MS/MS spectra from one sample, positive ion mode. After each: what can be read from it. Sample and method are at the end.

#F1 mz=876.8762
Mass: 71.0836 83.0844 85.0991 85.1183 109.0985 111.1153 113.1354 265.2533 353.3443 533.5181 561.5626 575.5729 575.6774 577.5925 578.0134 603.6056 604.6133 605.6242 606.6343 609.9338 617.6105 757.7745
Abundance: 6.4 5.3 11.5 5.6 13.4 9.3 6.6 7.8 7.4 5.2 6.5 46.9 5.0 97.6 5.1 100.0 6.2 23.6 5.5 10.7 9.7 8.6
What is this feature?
Ion formula probably C57H114NO4+. Estimated probability 0.77. Retention time: 725 s.
Peaks: m/z 265.2533 C18H33O+; m/z 561.5626 C38H73O2+; m/z 575.5729 C39H75O2+; m/z 577.5925 C39H77O2+; m/z 603.6056 C41H79O2+; m/z 605.6242 C41H81O2+
Structure candidates for C57H110O4 [M+NH4]+, most likely first: 33-tetracos-15-enoyloxytritriacontanoic acid, CCCCCCCCC=CCCCCCCCCCCCCCC(=O)OCCCCCCCCCCCCCCCCCCCCCCCCCCCCCCCCC(=O)O, p=4%; 35-docos-13-enoyloxypentatriacontanoic acid, CCCCCCCCC=CCCCCCCCCCCCC(=O)OCCCCCCCCCCCCCCCCCCCCCCCCCCCCCCCCCCC(=O)O, p=4%; 37-icos-13-enoyloxyheptatriacontanoic acid, CCCCCCC=CCCCCCCCCCCCC(=O)OCCCCCCCCCCCCCCCCCCCCCCCCCCCCCCCCCCCCC(=O)O, p=4%; not listed, p=88%

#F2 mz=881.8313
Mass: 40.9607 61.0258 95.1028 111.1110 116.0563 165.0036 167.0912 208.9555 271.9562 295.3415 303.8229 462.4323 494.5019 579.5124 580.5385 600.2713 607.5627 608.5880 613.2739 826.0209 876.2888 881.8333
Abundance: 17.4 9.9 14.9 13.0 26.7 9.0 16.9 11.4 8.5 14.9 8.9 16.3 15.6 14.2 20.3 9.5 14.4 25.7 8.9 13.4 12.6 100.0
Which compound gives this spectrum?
Ion formula probably C57H110NaO4+. This ion alone may not settle the call. Retention time: 727 s.

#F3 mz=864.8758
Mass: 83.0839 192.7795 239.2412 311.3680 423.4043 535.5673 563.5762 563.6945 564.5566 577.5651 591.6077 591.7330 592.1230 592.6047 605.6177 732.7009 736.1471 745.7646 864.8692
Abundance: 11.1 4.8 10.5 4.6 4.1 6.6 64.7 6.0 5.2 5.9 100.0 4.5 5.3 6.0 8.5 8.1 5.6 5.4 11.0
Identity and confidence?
Ion formula probably C56H114NO4+. Estimated probability 0.69. Retention time: 728 s.
Peaks: m/z 311.3680 C22H47+; m/z 563.5762 C38H75O2+; m/z 591.6077 C40H79O2+; m/z 592.6047 C39H78NO2+; m/z 864.8692 precursor
Structure candidates for C56H110O4 [M+NH4]+, most likely first: 2-octyldodecyl 12-octadecanoyloxyoctadecanoate, CCCCCCCCCCCCCCCCCC(=O)OC(CCCCCC)CCCCCCCCCCC(=O)OCC(CCCCCCCC)CCCCCCCCCC, p=15%; icosan-9-yl 18-octadecanoyloxyoctadecanoate, CCCCCCCCCCCCCCCCCC(=O)OCCCCCCCCCCCCCCCCCC(=O)OC(CCCCCCCC)CCCCCCCCCCC, p=4%; not listed, p=81%

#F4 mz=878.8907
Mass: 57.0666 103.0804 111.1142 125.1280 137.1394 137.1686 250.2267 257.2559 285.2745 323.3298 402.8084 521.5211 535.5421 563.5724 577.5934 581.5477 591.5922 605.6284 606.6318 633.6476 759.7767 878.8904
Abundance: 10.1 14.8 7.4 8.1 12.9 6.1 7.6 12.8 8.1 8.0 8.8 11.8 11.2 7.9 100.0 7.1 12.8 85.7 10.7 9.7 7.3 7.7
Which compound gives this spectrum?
Ion formula probably C57H116NO4+. Retention time: 729 s.

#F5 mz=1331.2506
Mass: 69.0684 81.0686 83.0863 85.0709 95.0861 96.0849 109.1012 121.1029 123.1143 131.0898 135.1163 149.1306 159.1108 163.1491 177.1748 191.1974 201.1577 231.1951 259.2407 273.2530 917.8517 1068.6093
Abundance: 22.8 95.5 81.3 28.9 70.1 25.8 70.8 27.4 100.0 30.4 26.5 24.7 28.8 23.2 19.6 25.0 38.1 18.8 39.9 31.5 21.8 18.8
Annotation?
Small ions: 163.1491 C12H19+, 135.1163 C10H15+, 109.1012 C8H13+, 95.0861 C7H11+, 83.0863 C6H11+. Retention time: 732 s.

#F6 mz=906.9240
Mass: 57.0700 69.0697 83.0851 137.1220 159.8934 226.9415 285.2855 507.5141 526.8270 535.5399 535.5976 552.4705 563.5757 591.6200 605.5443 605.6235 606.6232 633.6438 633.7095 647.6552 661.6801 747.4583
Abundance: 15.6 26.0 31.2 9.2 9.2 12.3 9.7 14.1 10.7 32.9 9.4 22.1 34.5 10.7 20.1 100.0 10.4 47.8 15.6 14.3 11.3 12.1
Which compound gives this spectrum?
Ion formula probably C59H120NO4+. Estimated probability 0.56. Retention time: 733 s.
Peaks: m/z 57.0700 C4H9+; m/z 69.0697 C5H9+; m/z 83.0851 C6H11+; m/z 507.5141 C34H67O2+; m/z 563.5757 C38H75O2+; m/z 605.6235 C41H81O2+

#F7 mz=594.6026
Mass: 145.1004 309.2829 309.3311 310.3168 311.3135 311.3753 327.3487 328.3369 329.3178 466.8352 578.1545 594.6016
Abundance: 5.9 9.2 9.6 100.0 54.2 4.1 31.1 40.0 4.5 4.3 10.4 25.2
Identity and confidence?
Ion formula probably C38H77N2O2+. The selected precursor is its M+1 isotope peak. Retention time: 733 s.

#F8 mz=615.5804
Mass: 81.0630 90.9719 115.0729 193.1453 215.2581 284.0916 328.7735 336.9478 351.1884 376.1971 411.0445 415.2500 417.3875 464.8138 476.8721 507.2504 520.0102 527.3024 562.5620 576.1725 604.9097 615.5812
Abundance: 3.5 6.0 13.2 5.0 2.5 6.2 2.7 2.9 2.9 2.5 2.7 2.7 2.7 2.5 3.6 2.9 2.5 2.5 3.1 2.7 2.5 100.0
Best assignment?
Ion formula probably C38H76N2NaO2+. This ion alone may not settle the call. Retention time: 737 s.

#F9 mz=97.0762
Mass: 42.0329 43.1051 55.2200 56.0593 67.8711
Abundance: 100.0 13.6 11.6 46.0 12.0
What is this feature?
Ion C5H9N2+, likely [M+H]+ of C5H8N2; structure open. This scan alone may not settle the call. Estimated probability 0.84. Retention time: 739 s.
Peaks: m/z 42.0329 C2H4N+ (loss of C3H5N)
Structure candidates, most likely first: 1,2-Dimethylimidazole, Cc1nccn1C as [M+H]+, p=35%; 1,3-dimethylimidazolium, Cn1cc[n+](C)c1 as [M]+, p=5%; not listed, p=60%

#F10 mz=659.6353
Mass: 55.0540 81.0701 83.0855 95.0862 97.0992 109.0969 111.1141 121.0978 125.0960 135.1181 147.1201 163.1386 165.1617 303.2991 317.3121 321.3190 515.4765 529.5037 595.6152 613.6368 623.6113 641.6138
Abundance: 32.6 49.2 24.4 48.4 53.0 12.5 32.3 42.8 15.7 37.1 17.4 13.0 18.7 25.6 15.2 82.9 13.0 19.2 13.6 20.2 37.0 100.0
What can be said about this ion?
Ion formula probably C44H83O3+. Much of the strong signal is not assigned to this ion. Retention time: 740 s.

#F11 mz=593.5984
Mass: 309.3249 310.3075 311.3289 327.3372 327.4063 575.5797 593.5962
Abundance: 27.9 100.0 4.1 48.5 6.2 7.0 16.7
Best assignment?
Ion formula probably C38H77N2O2+. This scan alone may not settle the call. Retention time: 743 s.

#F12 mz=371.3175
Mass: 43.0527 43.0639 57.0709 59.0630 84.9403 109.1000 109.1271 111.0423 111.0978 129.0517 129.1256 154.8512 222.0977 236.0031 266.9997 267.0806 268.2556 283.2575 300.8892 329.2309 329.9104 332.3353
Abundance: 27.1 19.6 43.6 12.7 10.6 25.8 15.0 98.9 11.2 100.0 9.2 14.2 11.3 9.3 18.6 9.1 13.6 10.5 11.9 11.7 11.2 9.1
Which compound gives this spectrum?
Composition C22H43O4+; not identified further. This scan alone may not settle the call. Much of the strong signal is not assigned to this ion. Retention time: 744 s.

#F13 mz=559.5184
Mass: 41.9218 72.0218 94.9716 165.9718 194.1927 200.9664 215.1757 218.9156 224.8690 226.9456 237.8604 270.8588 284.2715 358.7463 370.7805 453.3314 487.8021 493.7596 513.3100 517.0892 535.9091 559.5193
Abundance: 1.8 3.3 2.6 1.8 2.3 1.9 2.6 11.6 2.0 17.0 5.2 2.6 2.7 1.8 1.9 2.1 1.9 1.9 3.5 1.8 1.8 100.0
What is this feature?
Reads as inorganic or metal-containing ion. Estimated probability 0.65. Retention time: 747 s.

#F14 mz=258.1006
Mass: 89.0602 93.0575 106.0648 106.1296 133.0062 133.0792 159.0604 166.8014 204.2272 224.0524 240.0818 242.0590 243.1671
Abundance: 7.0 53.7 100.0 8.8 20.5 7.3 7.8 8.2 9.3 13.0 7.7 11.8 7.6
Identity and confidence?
Small ions: 106.0648 C7H8N+, 89.0602 C4H9O2+. Retention time: 750 s.

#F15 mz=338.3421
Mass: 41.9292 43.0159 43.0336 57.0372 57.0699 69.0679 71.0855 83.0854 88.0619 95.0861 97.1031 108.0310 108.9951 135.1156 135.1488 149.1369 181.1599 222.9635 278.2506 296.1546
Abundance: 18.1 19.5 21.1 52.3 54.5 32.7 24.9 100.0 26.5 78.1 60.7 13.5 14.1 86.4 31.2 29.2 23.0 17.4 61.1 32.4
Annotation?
Composition C22H44NO+; not identified further. Much of the strong signal is not assigned to this ion. Retention time: 751 s.

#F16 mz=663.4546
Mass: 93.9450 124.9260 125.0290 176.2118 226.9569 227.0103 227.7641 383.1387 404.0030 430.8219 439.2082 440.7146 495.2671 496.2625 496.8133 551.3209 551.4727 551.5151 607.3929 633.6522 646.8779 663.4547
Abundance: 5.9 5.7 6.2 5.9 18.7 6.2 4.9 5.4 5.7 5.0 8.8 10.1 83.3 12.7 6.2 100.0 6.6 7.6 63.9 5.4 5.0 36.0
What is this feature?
Composition C42H64O4P+; not identified further. This scan alone may not settle the call. Estimated probability 0.94. Retention time: 754 s.
Peaks: m/z 383.1387 C22H24O4P+; m/z 495.2671 C30H40O4P+ (loss of C12H24); m/z 607.3929 C38H56O4P+ (loss of C4H8); m/z 663.4547 precursor

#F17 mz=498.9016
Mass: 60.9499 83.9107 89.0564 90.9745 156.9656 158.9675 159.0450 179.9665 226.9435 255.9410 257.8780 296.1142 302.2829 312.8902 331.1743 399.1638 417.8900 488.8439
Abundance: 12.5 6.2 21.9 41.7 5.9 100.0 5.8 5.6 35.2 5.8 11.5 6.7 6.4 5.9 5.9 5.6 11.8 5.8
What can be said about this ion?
Reads as inorganic or metal-containing ion. Estimated probability 0.65. Retention time: 759 s.

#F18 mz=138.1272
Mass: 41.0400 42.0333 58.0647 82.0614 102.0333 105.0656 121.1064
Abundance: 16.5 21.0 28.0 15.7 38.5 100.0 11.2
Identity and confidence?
Small ions: 58.0647 C3H8N+, 42.0333 C2H4N+. Retention time: 760 s.

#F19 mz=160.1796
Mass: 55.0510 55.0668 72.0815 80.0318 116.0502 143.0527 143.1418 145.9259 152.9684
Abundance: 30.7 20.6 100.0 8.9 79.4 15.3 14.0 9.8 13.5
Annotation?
Small ions: 72.0815 C4H10N+. Retention time: 760 s.

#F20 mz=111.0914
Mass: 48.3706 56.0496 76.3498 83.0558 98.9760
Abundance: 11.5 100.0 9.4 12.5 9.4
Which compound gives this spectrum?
Composition C6H11N2+; not identified further. Estimated probability 0.91. Retention time: 764 s.
Peaks: m/z 56.0496 C3H6N+ (loss of C3H5N)

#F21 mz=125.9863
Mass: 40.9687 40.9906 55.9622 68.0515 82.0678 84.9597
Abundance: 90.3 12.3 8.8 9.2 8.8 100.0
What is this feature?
Reads as inorganic or metal-containing ion. Estimated probability 0.65. Retention time: 770 s.

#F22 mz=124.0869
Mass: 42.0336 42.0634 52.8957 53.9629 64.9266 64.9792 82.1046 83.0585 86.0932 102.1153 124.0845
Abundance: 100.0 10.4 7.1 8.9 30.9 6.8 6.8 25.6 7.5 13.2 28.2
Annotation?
Tentatively 3,3'-Iminobispropanenitrile, N#CCCNCCC#N (C6H9N3, [M+H]+). This scan alone may not settle the call. Estimated probability 0.58. Retention time: 770 s.
Peaks: m/z 42.0336 C2H4N+ (loss of C4H6N2)
Structure candidates for C6H9N3 [M+H]+, most likely first: 3,3'-Iminobispropanenitrile, N#CCCNCCC#N, p=58%; 2,5-dimethylpyrimidin-4-amine, Cc1ncc(C)c(N)n1, p=14%; 3-aminohexanedinitrile, N#CCCC(N)CC#N, p=3%; not listed, p=25%

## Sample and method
Organism: Canis lupus familiaris
Method: LC-QTOF CSH column, positive mode, MS/MS
Material: duodenum contents (pooled)
Dataset: Metabolomics Workbench ST000328 - GNPS - Primary metabolites at different points along dog gastrointestinal tract (CSH chromatography)
Keywords: Metabolomics Workbench, ST000328, Metabolomics
